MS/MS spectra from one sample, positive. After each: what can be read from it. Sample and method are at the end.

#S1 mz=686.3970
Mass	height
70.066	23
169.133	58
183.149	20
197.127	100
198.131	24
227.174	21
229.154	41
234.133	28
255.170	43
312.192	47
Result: Low-mass fragments fit 70.066 C4H8N+. Observed at 223 s.

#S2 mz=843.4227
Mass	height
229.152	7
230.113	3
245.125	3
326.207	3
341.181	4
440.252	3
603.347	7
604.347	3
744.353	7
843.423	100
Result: Ion C38H60N8NaO12+, likely [M+Na]+ of C38H60N8O12; structure open. Another ion of the same compound would help confirm this. Estimated probability 0.71. Observed at 210 s.

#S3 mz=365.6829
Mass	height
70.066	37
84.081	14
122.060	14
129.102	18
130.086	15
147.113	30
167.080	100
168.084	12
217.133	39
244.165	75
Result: Low-mass fragments fit 129.102 C6H13N2O+, 84.081 C5H10N+. Observed at 188 s.

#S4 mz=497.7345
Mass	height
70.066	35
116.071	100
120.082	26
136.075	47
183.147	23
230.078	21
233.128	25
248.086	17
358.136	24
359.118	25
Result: No confident match or formula. Observed at 218 s.

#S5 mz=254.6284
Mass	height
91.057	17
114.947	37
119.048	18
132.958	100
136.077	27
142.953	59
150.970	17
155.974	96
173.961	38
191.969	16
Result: Reads as inorganic or metal-containing ion. This scan alone may not settle the call. Estimated probability 0.78. Observed at 75 s.

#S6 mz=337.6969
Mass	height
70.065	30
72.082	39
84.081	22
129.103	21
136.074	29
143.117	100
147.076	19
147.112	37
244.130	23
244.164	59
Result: Low-mass fragments fit 84.081 C5H10N+, 70.065 C4H8N+. Observed at 139 s.

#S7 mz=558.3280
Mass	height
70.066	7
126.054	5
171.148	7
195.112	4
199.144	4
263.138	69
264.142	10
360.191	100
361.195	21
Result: Likely CC(C)C(N)C(=O)NC(C(=O)N1CCCC1C(=O)N1CCCC1C(=O)NC(Cc1ccccc1)C(=O)O)C(C)C or a close isomer (C29H43N5O6, [M+H]+). Class: Polypeptides. Estimated probability 0.79. Observed at 189 s.
Possible structures for C29H43N5O6 [M+H]+ (probability): 79% CC(C)C(N)C(=O)NC(C(=O)N1CCCC1C(=O)N1CCCC1C(=O)NC(Cc1ccccc1)C(=O)O)C(C)C | 21% something else
Assigned peaks: 126.054 C6H8NO2+ | 171.148 C9H19N2O+ | 195.112 C10H15N2O2+ | 263.138 C14H19N2O3+ | 360.191 C19H26N3O4+

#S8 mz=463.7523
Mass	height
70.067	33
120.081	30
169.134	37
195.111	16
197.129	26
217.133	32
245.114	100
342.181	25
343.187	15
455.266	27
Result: Low-mass fragments fit 169.134 C9H17N2O+. Observed at 203 s.

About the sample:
Acquired on: impact
Time: 72 h
Setting: static 24-well plate, 37 C
Medium: LB
Run type: medium control
Project: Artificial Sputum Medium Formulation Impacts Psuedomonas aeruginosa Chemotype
